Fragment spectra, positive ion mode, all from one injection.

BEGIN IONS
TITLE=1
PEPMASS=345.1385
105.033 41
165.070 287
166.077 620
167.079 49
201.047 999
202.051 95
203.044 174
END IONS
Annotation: [M+H]+ of C19H21ClN2O2, probably De(carboxymethoxy) cetirizine acetic acid, O=C(O)CN1CCN(C(c2ccccc2)c2ccc(Cl)cc2)CC1. Likely class: Benzene and substituted derivatives. Elutes at 216 s.
Structure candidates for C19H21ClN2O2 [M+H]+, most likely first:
- De(carboxymethoxy) cetirizine acetic acid, O=C(O)CN1CCN(C(c2ccccc2)c2ccc(Cl)cc2)CC1, p=0.78
- other, p=0.22
Assigned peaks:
- 105.033 C7H5O+
- 165.070 C13H9+
- 166.077 C13H10+•
- 201.047 C13H10Cl+ (piece *C(c1ccccc1)c1ccc(Cl)cc1)

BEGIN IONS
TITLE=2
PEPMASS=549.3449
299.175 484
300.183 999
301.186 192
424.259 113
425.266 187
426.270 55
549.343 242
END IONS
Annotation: Likely formula C32H44N4O4 ([M+H]+, ion C32H45N4O4+). Likely class: Tetrapyrroles and derivatives. This scan alone may not settle the call. Elutes at 221 s.
Assigned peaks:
- 299.175 C18H23N2O2+
- 300.183 C18H24N2O2+•
- 424.259 C25H34N3O3+
- 425.266 C25H35N3O3+•
- 549.343 C32H45N4O4+ precursor

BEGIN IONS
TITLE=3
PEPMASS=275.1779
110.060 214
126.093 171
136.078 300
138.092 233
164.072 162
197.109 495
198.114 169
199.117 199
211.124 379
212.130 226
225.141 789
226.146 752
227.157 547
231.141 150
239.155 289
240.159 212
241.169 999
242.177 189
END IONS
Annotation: Likely calcium adduct ion: CaC13H28N2Na+. Elutes at 221 s.

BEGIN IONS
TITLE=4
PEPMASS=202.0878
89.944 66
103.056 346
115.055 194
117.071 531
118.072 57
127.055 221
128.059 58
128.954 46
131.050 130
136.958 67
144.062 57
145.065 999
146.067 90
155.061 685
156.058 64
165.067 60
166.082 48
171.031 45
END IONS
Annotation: Ion formula probably C12H12NO2+. This ion alone may not settle the call. Elutes at 226 s.

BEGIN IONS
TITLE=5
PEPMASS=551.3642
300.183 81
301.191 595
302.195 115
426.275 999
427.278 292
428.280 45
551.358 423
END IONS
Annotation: Ion formula probably C32H47N4O4+. Elutes at 227 s.
Assigned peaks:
- 301.191 C18H25N2O2+
- 426.275 C25H36N3O3+
- 551.358 C32H47N4O4+ precursor

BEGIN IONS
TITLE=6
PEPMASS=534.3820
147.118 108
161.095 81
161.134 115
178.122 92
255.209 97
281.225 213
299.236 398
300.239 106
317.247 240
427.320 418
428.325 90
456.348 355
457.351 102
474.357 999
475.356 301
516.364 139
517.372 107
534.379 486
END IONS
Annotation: Likely formula C31H51NO6 ([M+H]+, ion C31H52NO6+). Elutes at 231 s.
Assigned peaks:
- 147.118 C11H15+
- 161.134 C12H17+
- 178.122 C11H16NO+
- 281.225 C21H29+
- 299.236 C21H31O+
- 317.247 C21H33O2+
- 427.320 C28H43O3+
- 456.348 C29H46NO3+
- 474.357 C29H48NO4+
- 534.379 C31H52NO6+ precursor

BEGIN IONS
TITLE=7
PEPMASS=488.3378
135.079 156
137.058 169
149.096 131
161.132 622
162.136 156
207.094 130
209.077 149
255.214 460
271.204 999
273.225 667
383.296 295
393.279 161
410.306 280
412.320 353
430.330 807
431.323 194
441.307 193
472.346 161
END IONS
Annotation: Ion formula probably C29H46NO5+. This scan alone may not settle the call. Elutes at 233 s.

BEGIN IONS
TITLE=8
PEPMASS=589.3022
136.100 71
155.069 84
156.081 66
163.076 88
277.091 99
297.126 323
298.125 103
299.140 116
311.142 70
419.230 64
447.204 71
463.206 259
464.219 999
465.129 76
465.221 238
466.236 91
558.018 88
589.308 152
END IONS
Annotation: Tentatively CC1CN(C(C)CO)C(=O)c2cccc(NC(=O)NC3CCCCC3)c2OC1CN(C)Cc1ccc(C(=O)O)cc1 or a related isomer (C31H42N4O6, [M+Na]+). Elutes at 234 s.
Structure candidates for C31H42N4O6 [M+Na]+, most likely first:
- CC1CN(C(C)CO)C(=O)c2cc(NC(=O)NC3CCCCC3)ccc2OC1CN(C)Cc1ccc2c(c1)OCO2, p=0.13
- CC1CN(C(C)CO)C(=O)c2cccc(NC(=O)NC3CCCCC3)c2OC1CN(C)Cc1ccc(C(=O)O)cc1, p=0.10
- CC(C)N1CC(CO)C(CN(C)Cc2ccc3c(c2)OCO3)Oc2c(NC(=O)NC3CCCCC3)cccc2C1=O (in silico), p=0.04
- other, p=0.73
Assigned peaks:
- 156.081 C11H10N+
- 163.076 C10H11O2+
- 277.091 C10H14N4NaO4+
- 297.126 C20H18NaO+

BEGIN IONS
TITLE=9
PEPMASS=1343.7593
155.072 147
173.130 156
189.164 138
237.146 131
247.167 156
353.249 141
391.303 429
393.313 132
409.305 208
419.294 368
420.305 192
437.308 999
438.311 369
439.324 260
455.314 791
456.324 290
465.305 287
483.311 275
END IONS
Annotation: Likely formula C72H110O23 ([M+H]+, ion C72H111O23+). This scan alone may not settle the call. Elutes at 237 s.
Structure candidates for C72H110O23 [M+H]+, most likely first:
- CC1CCC2(C(=O)OC3OC(CO)C(O)C(O)C3O)CCC3(C)C(=CCC4C5(C)CC(O)C(O)C(C)(C(=O)OC6C(O)CC7(C)C(CCC8(C)C7CC=C7C9C(C(=O)OC%10OC(CO)C(O)C(O)C%10O)(CCC(C)C9(C)O)CCC78C)C6(C)C(=O)O)C5CCC43C)C2C1(C)O, p=0.13
- CC1CCC2(C(=O)OC3OC(CO)C(O)C(O)C3O)CCC3(C)C(=CCC4C5(C)CC(O)C(OC(=O)C6(C)C(O)C(O)CC7(C)C6CCC6(C)C7CC=C7C8C(O)C(C)(C)CCC8(C(=O)OC8OC(CO)C(O)C(O)C8O)CCC76C)C(C)(C(=O)O)C5CCC43C)C2C1(C)O, p=0.07
- CC1CCC2(C(=O)OC3OC(CO)C(O)C(O)C3O)CCC3(C)C(=CCC4C5(C)CC(O)C(O)C(C)(C(=O)OC6C(O)CC7(C)C(CCC8(C)C7CC=C7C9C(O)C(C)(C)CCC9(C(=O)OC9OC(CO)C(O)C(O)C9O)CCC78C)C6(C)C(=O)O)C5CCC43C)C2C1(C)O, p=0.03
- other, p=0.77
Assigned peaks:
- 189.164 C14H21+
- 353.249 C24H33O2+
- 419.294 C29H39O2+
- 420.305 C29H40O2+•
- 437.308 C29H41O3+
- 455.314 C29H43O4+
- 456.324 C29H44O4+•
- 465.305 C23H45O9+
- 483.311 C30H43O5+

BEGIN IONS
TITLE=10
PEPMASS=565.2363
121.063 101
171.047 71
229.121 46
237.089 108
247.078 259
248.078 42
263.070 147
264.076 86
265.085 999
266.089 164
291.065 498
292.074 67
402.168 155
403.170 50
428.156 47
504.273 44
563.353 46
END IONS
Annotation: Tentatively O=C(C=Cc1ccc2c(c1)C(C(=O)NCCc1ccc(O)cc1)C(c1ccc(O)cc1)O2)NCCc1ccc(O)cc1 or a related isomer (C34H32N2O6, [M+H]+). Likely class: 2-arylbenzofuran flavonoids. Elutes at 240 s.
Structure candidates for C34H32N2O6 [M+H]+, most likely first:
- O=C(C=Cc1ccc2c(c1)C(C(=O)NCCc1ccc(O)cc1)C(c1ccc(O)cc1)O2)NCCc1ccc(O)cc1, p=0.44
- other, p=0.56
Assigned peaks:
- 237.089 C11H13N2O4+
- 263.070 C17H11O3+
- 265.085 C17H13O3+
- 291.065 C18H11O4+

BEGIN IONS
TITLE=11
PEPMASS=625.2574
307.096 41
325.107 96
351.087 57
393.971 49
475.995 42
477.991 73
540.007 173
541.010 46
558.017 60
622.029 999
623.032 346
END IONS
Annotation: The ion is C36H37N2O8+. Some main peaks are unassigned, so the spectrum may be mixed. Elutes at 244 s.

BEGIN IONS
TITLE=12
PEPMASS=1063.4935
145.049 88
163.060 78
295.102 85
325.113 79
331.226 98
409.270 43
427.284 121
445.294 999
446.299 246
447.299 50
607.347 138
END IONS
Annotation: Likely formula C50H78O24 ([M+H]+, ion C50H79O24+). Likely class: Steroids and steroid derivatives. Elutes at 247 s.
Structure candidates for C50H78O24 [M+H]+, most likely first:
- CC1CCC2(OC1)OC1CC3C4CCC5CC(OC6OC(CO)C(OC7OC(CO)C(O)C(OC8OCC(O)C(O)C8O)C7OC7OC(CO)C(O)C(O)C7O)C(O)C6O)C(O)CC5(C)C4=CC(=O)C3(C)C1C2C, p=0.30
- other, p=0.70
Assigned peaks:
- 145.049 C6H9O4+
- 163.060 C6H11O5+
- 295.102 C11H19O9+
- 325.113 C12H21O10+
- 331.226 C21H31O3+
- 427.284 C27H39O4+
- 445.294 C27H41O5+
- 607.347 C33H51O10+

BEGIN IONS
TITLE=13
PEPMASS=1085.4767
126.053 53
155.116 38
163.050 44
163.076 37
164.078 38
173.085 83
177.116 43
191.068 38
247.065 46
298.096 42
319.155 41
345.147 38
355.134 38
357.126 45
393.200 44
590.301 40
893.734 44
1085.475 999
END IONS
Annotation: The ion is C50H78NaO24+. This ion alone may not settle the call. Elutes at 248 s.

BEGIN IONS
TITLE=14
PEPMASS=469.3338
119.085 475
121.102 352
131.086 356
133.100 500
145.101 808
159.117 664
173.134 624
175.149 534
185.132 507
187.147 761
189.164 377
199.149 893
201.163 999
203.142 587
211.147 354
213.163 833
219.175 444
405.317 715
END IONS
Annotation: The ion is C30H45O4+. Likely class: Prenol lipids. Elutes at 249 s.
Structure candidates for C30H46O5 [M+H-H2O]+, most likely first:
- Quillaic acid, CC1(C)CCC2(C(=O)O)C(O)CC3(C)C(=CCC4C5(C)CCC(O)C(C)(C=O)C5CCC43C)C2C1, p=0.11
- other, p=0.89
Assigned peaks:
- 121.102 C9H13+
- 131.086 C10H11+
- 145.101 C11H13+
- 159.117 C12H15+
- 173.134 C13H17+
- 175.149 C13H19+
- 185.132 C14H17+
- 189.164 C14H21+
- 199.149 C15H19+
- 203.142 C14H19O+
- 219.175 C15H23O+
- 405.317 C29H41O+

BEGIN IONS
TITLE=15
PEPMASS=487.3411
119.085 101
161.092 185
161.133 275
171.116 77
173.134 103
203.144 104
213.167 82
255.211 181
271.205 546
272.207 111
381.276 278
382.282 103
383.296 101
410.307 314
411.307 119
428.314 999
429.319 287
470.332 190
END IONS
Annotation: By mass alone: 173.134 C13H17+, 161.133 C12H17+, 161.092 C6H13N2O3+, 119.085 C9H11+. Elutes at 250 s.

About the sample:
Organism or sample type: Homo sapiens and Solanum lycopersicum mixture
MS platform: maXis
Preparation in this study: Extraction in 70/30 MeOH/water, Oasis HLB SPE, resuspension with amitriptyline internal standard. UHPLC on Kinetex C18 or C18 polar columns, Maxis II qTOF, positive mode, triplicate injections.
Sample: extract: 70/30 methanol/water, SPE Oasis HLB; serum percent: 20; material: mixture of human serum (NIST SRM 1950), human fecal extracts and tomato seedling extract
Dataset: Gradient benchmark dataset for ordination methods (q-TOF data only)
